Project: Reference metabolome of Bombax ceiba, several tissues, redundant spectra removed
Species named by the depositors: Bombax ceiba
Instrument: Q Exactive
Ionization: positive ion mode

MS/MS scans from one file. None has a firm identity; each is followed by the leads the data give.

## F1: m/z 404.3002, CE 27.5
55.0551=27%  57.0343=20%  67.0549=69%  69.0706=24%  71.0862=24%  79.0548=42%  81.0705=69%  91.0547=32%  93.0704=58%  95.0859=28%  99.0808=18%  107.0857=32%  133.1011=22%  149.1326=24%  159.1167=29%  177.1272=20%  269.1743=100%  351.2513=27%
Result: Likely formula C21H38O6 ([M+NH4]+, ion C21H42NO6+).
Peak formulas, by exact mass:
- 55.0551 C4H7+
- 57.0343 C3H5O+
- 67.0549 C5H7+
- 69.0706 C5H9+
- 71.0862 C5H11+
- 79.0548 C6H7+
- 81.0705 C6H9+
- 91.0547 C7H7+
- 93.0704 C7H9+
- 95.0859 C7H11+
- 99.0808 C6H11O+
- 107.0857 C8H11+
- 133.1011 C10H13+
- 149.1326 C11H17+
- 159.1167 C12H15+
- 177.1272 C12H17O+

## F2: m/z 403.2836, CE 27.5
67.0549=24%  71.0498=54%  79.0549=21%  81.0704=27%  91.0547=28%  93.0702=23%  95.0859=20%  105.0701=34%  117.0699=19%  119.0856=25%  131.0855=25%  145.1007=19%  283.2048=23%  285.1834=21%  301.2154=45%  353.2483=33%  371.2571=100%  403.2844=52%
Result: Composition C25H39O4+; not identified further.
Peak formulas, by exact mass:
- 67.0549 C5H7+
- 71.0498 C4H7O+
- 79.0549 C6H7+
- 81.0704 C6H9+
- 91.0547 C7H7+
- 93.0702 C7H9+
- 95.0859 C7H11+
- 105.0701 C8H9+
- 117.0699 C9H9+
- 119.0856 C9H11+
- 131.0855 C10H11+
- 145.1007 C11H13+
- 353.2483 C24H33O2+ (CH6O2 lost)
- 403.2844 C25H39O4+ precursor

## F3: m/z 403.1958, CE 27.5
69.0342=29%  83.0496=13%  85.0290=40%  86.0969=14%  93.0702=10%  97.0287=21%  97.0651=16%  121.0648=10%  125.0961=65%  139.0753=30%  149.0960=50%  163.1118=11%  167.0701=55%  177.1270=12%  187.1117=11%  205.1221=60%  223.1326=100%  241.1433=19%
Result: Precursor loses C6H10O5 to 241.1433, C6H12O6 to 223.1326. By mass alone: 163.1118 C11H15O+, 149.0960 C10H13O+, 125.0961 C8H13O+, 121.0648 C8H9O+, 97.0651 C6H9O+, 97.0287 C5H5O2+, 93.0702 C7H9+, 86.0969 C5H12N+, 85.0290 C4H5O2+, 83.0496 C5H7O+.

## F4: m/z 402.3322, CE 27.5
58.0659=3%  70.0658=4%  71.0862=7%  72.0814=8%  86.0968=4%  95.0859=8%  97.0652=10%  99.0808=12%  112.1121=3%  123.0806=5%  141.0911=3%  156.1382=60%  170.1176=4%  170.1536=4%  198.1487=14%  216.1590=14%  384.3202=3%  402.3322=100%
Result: Tentative composition C21H44N3O4+.
Peak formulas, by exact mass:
- 58.0659 C3H8N+
- 70.0658 C4H8N+
- 71.0862 C5H11+
- 72.0814 C4H10N+
- 86.0968 C5H12N+
- 95.0859 C7H11+
- 97.0652 C6H9O+
- 99.0808 C6H11O+
- 112.1121 C7H14N+
- 123.0806 C8H11O+
- 141.0911 C8H13O2+
- 156.1382 C9H18NO+
- 170.1176 C9H16NO2+
- 170.1536 C10H20NO+
- 198.1487 C11H20NO2+
- 216.1590 C11H22NO3+
- 402.3322 C21H44N3O4+ precursor

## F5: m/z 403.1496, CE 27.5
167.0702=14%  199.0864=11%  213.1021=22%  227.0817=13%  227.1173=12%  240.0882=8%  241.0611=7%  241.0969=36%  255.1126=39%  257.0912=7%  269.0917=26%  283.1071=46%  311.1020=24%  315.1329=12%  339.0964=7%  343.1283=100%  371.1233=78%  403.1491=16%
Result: Likely formula C20H22N2O7 ([M+H]+, ion C20H23N2O7+).
Peak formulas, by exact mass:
- 167.0702 C9H11O3+
- 199.0864 C12H11N2O+
- 213.1021 C13H13N2O+
- 227.0817 C13H11N2O2+
- 227.1173 C14H15N2O+
- 241.0611 C13H9N2O3+
- 241.0969 C14H13N2O2+
- 255.1126 C15H15N2O2+
- 269.0917 C15H13N2O3+
- 343.1283 C18H19N2O5+ (C2H4O2 lost)
- 371.1233 C19H19N2O6+ (CH4O lost)
- 403.1491 C20H23N2O7+ precursor

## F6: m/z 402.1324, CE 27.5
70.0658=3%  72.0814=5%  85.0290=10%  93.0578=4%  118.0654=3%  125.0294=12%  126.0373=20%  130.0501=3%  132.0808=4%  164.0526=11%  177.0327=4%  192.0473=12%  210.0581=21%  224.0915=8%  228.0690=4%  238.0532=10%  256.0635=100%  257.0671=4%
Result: By mass alone: 85.0290 C4H5O2+. Tentative formulas, best first: C16H24N3O7S+, score 0.36.

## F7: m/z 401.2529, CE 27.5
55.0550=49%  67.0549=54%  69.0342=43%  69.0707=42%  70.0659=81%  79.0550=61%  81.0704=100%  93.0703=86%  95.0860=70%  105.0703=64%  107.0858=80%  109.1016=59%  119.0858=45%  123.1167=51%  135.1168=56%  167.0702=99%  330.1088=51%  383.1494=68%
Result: By mass alone: 135.1168 C10H15+, 123.1167 C9H15+, 119.0858 C9H11+, 109.1016 C8H13+, 107.0858 C8H11+, 105.0703 C8H9+, 95.0860 C7H11+, 93.0703 C7H9+, 81.0704 C6H9+.

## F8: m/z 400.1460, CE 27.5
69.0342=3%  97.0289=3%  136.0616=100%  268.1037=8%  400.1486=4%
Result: Tentatively Nc1ncnc2c1ncn2C1OC(COC2OC(CO)C(O)C2O)C(O)C1O or a related isomer (C15H21N5O8, [M+H]+).
Structure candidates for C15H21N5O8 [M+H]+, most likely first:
- Nc1ncnc2c1ncn2C1OC(COC2OC(CO)C(O)C2O)C(O)C1O: 0.34
- Nc1ncnc2c1ncn2C1OC(CO)C(OC2OC(CO)C(O)C2O)C1O: 0.18
- Nc1ncnc2c1ncn2C1OC(CO)C(O)C1OC1OC(CO)C(O)C1O: 0.11
- Nc1ncnc2c1ncn2C1OC(COC2OCC(O)C(O)C2O)C(O)C1O: 0.04
- OCC1OC(Nc2ncnc3c2ncn3C2OC(CO)C(O)C2O)C(O)C1O: 0.04
- none of these: 0.29

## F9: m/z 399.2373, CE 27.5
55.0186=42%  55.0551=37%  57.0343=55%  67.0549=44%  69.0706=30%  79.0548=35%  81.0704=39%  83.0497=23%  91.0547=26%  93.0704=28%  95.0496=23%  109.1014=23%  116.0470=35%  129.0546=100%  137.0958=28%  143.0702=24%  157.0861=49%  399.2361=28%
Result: Likely formula C21H34O7 ([M+H]+, ion C21H35O7+).
Peak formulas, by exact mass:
- 55.0186 C3H3O+
- 55.0551 C4H7+
- 57.0343 C3H5O+
- 67.0549 C5H7+
- 69.0706 C5H9+
- 79.0548 C6H7+
- 81.0704 C6H9+
- 83.0497 C5H7O+
- 91.0547 C7H7+
- 93.0704 C7H9+
- 95.0496 C6H7O+
- 109.1014 C8H13+
- 129.0546 C6H9O3+
- 137.0958 C9H13O+
- 143.0702 C7H11O3+
- 157.0861 C8H13O3+
- 399.2361 C21H35O7+ precursor

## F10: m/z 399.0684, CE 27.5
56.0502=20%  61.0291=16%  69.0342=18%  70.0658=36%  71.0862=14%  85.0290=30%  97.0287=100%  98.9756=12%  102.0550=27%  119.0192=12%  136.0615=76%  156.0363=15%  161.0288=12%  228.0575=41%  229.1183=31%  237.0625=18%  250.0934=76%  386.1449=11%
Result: By mass alone: 136.0615 C5H6N5+, 102.0550 C4H8NO2+, 97.0287 C5H5O2+, 85.0290 C4H5O2+, 71.0862 C5H11+.

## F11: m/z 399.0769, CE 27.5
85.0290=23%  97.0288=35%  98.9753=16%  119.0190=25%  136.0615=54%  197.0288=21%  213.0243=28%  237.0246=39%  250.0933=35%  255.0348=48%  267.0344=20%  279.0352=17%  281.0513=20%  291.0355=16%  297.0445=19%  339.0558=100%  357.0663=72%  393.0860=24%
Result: Precursor loses C2H2O to 357.0663, C2H4O2 to 339.0558, C6H10O5 to 237.0246. By mass alone: 136.0615 C5H6N5+, 97.0288 C5H5O2+, 85.0290 C4H5O2+.

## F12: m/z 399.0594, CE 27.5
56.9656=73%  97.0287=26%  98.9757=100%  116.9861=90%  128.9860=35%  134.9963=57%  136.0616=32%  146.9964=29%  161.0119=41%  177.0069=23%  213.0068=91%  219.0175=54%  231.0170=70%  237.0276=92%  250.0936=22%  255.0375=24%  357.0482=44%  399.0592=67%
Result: Likely calcium adduct ion: CaC15H19O10+.

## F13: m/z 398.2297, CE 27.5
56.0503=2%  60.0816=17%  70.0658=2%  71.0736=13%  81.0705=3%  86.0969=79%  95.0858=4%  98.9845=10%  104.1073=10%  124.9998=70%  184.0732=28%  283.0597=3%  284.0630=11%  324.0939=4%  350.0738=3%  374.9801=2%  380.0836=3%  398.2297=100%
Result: Tentatively the lipid LPC 9:0 (C17H36NO7P, [M+H]+).
Peak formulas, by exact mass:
- 60.0816 C3H10N+
- 86.0969 C5H12N+
- 95.0858 C7H11+
- 98.9845 H4O4P+
- 104.1073 C5H14NO+
- 124.9998 C2H6O4P+
- 184.0732 C5H15NO4P+
- 398.2297 C17H37NO7P+ precursor

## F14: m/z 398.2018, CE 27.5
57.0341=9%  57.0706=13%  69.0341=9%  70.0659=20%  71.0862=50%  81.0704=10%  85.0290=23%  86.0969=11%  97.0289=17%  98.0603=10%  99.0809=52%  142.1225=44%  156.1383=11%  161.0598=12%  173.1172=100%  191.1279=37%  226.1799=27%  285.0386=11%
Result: Tentative composition C16H32NO10+.
Peak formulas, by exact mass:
- 57.0341 C3H5O+
- 57.0706 C4H9+
- 69.0341 C4H5O+
- 70.0659 C4H8N+
- 71.0862 C5H11+
- 81.0704 C6H9+
- 85.0290 C4H5O2+
- 86.0969 C5H12N+
- 97.0289 C5H5O2+
- 98.0603 C5H8NO+
- 99.0809 C6H11O+
- 142.1225 C8H16NO+
- 156.1383 C9H18NO+
- 161.0598 C10H9O2+
- 173.1172 C9H17O3+
- 191.1279 C9H19O4+
- 226.1799 C13H24NO2+

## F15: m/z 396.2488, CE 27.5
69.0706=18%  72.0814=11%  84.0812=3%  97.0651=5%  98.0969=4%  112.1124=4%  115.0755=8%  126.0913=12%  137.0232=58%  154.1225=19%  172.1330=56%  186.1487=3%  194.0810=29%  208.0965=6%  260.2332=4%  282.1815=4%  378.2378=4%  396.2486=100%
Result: Tentative composition C20H34N3O5+.
Peak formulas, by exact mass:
- 69.0706 C5H9+
- 72.0814 C4H10N+
- 84.0812 C5H10N+
- 97.0651 C6H9O+
- 98.0969 C6H12N+
- 112.1124 C7H14N+
- 115.0755 C6H11O2+
- 126.0913 C7H12NO+
- 137.0232 C7H5O3+
- 154.1225 C9H16NO+
- 172.1330 C9H18NO2+
- 186.1487 C10H20NO2+
- 194.0810 C10H12NO3+
- 208.0965 C11H14NO3+
- 260.2332 C13H30N3O2+
- 282.1815 C14H24N3O3+
- 396.2486 C20H34N3O5+ precursor

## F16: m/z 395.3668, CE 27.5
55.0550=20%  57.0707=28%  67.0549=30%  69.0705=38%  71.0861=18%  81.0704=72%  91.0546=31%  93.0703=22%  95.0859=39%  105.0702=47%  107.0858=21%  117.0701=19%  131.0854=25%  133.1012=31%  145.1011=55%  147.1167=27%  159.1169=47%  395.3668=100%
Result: Likely formula C29H50O2 ([M+H-2H2O]+, ion C29H47+).
Peak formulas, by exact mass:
- 55.0550 C4H7+
- 57.0707 C4H9+
- 67.0549 C5H7+
- 69.0705 C5H9+
- 71.0861 C5H11+
- 81.0704 C6H9+
- 91.0546 C7H7+
- 93.0703 C7H9+
- 95.0859 C7H11+
- 105.0702 C8H9+
- 107.0858 C8H11+
- 117.0701 C9H9+
- 131.0854 C10H11+
- 133.1012 C10H13+
- 145.1011 C11H13+
- 147.1167 C11H15+
- 159.1169 C12H15+
- 395.3668 C29H47+ precursor

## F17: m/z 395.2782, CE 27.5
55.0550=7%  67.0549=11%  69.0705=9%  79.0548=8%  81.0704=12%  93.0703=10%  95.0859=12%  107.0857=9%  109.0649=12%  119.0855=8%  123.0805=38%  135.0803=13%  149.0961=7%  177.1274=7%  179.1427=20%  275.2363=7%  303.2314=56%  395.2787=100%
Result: Likely formula C23H38O5 ([M+H]+, ion C23H39O5+).
Structure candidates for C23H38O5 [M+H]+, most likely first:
- CCCCCc1oc(C=CCCCCCCC(=O)OCC(O)CO)c(C)c1C (in silico): 0.12
- none of these: 0.88
Peak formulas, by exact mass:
- 55.0550 C4H7+
- 67.0549 C5H7+
- 69.0705 C5H9+
- 79.0548 C6H7+
- 81.0704 C6H9+
- 93.0703 C7H9+
- 95.0859 C7H11+
- 107.0857 C8H11+
- 109.0649 C7H9O+
- 119.0855 C9H11+
- 123.0805 C8H11O+
- 135.0803 C9H11O+
- 149.0961 C10H13O+
- 177.1274 C12H17O+
- 179.1427 C12H19O+
- 303.2314 C20H31O2+ (C3H8O3 lost)
- 395.2787 C23H39O5+ precursor

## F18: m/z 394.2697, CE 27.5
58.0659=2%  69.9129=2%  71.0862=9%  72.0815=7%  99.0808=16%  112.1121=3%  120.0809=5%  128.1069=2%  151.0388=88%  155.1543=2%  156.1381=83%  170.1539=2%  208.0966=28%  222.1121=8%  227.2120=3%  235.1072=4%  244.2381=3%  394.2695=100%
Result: Tentative composition C21H36N3O4+.
Peak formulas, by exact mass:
- 71.0862 C5H11+
- 72.0815 C4H10N+
- 99.0808 C6H11O+
- 120.0809 C8H10N+
- 151.0388 C8H7O3+
- 156.1381 C9H18NO+
- 208.0966 C11H14NO3+
- 222.1121 C12H16NO3+
- 235.1072 C12H15N2O3+
- 394.2695 C21H36N3O4+ precursor

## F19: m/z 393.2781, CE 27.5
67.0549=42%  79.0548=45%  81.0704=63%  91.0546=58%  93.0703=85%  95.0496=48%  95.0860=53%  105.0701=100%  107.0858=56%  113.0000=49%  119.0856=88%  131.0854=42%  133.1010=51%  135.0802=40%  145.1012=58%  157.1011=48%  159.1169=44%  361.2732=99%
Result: Tentative composition C27H37O2+.
Structure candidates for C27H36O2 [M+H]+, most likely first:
- 3-hydroxy-10'-apo-alpha-carotenal, CC(C=CC=O)=CC=CC=C(C)C=CC=C(C)C=CC1C(C)=CC(O)CC1(C)C: 0.44
- CC(C=CC=O)=CC=CC=C(C)C=CC=C(C)C1C=C2C(C)(C)CCCC2(C)O1: 0.09
- none of these: 0.47
Peak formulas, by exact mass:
- 67.0549 C5H7+
- 79.0548 C6H7+
- 81.0704 C6H9+
- 91.0546 C7H7+
- 93.0703 C7H9+
- 95.0496 C6H7O+
- 95.0860 C7H11+
- 105.0701 C8H9+
- 107.0858 C8H11+
- 119.0856 C9H11+
- 131.0854 C10H11+
- 133.1010 C10H13+
- 135.0802 C9H11O+
- 145.1012 C11H13+
- 157.1011 C12H13+
- 159.1169 C12H15+

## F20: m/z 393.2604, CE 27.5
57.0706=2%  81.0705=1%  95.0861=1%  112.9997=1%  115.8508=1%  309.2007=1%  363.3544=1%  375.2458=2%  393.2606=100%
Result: Tentative composition C21H38NaO5+.
Peak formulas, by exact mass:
- 57.0706 C4H9+
- 81.0705 C6H9+
- 95.0861 C7H11+
- 393.2606 C21H38NaO5+ precursor

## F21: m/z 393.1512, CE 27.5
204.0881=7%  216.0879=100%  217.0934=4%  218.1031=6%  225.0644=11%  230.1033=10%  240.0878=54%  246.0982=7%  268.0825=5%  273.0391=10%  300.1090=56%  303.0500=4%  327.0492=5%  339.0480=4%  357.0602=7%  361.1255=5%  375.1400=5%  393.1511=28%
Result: Tentatively COC(=O)NC(C(=O)OC)C(O)Cc1c(C)nc2n(C)c3nc[nH]c3c(=O)n12 (C16H20N6O6, [M+H]+).
Structure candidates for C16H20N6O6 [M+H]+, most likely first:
- COC(=O)NC(C(=O)OC)C(O)Cc1c(C)nc2n(C)c3nc[nH]c3c(=O)n12: 0.64
- COC(=O)NC(CC(O)c1c(C)nc2n(C)c3nc[nH]c3c(=O)n12)C(=O)OC (in silico): 0.03
- none of these: 0.33
Peak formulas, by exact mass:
- 204.0881 C9H10N5O+
- 300.1090 C14H14N5O3+ (C2H7NO3 lost)
- 361.1255 C15H17N6O5+ (CH4O lost)
- 393.1511 C16H21N6O6+ precursor

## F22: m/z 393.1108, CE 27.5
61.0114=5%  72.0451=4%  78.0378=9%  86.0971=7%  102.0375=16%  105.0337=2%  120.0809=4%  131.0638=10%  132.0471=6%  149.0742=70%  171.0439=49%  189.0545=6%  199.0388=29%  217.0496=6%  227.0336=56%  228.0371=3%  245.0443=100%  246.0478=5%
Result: Tentative formulas, best first: C18H21N2O6S+, score 0.56. Top candidate: [M+H]+ of C18H20N2O6S. If C18H21N2O6S+: fragments: 245.0443 C13H9O5+, 189.0545 C11H9O3+, 149.0742 C5H13N2OS+, 132.0471 C5H10NOS+, 131.0638 C5H11N2S+, 102.0375 C4H8NS+, 86.0971 C5H12N+, 78.0378 C2H8NS+, 72.0451 C3H6NO+, 61.0114 C2H5S+.

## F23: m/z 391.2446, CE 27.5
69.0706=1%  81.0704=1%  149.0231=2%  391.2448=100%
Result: Tentative composition C21H36NaO5+.
Structure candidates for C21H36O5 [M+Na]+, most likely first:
- CC(C)OCC(=O)C=CC1CCC2(OCCO2)C1CCCCCCCO: 0.09
- OCCCCCCCCCc1ccc(OCCOCCOCCO)cc1 (in silico): 0.07
- none of these: 0.84
Peak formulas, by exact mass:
- 69.0706 C5H9+
- 81.0704 C6H9+
- 149.0231 C8H5O3+
- 391.2448 C21H36NaO5+ precursor

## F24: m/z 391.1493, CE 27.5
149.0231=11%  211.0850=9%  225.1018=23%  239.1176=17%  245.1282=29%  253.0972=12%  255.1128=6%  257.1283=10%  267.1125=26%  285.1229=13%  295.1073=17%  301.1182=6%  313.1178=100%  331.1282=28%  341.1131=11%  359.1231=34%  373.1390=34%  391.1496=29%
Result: Likely formula C19H22N2O7 ([M+H]+, ion C19H23N2O7+).
Structure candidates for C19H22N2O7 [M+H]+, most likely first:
- Cc1c(C=O)[nH]c(Cc2[nH]c(C(=O)O)c(C)c2CCC(=O)O)c1CCC(=O)O: 0.16
- none of these: 0.84
Peak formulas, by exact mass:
- 149.0231 C8H5O3+
- 225.1018 C14H13N2O+
- 239.1176 C15H15N2O+
- 245.1282 C14H17N2O2+
- 253.0972 C15H13N2O2+
- 255.1128 C15H15N2O2+
- 257.1283 C15H17N2O2+
- 267.1125 C16H15N2O2+
- 285.1229 C16H17N2O3+
- 295.1073 C17H15N2O3+ (C2H8O4 lost)
- 301.1182 C16H17N2O4+ (C3H6O3 lost)
- 313.1178 C17H17N2O4+ (C2H6O3 lost)
- 331.1282 C17H19N2O5+ (C2H4O2 lost)
- 341.1131 C18H17N2O5+ (CH6O2 lost)
- 359.1231 C18H19N2O6+ (CH4O lost)
- 373.1390 C19H21N2O6+ (H2O lost)
- 391.1496 C19H23N2O7+ precursor

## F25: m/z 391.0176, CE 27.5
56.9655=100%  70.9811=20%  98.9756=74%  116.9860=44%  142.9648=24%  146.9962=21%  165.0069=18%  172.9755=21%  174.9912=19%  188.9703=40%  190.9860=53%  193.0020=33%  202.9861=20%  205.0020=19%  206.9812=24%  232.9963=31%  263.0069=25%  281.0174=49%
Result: Likely calcium adduct ion: CaC12H15O12+.
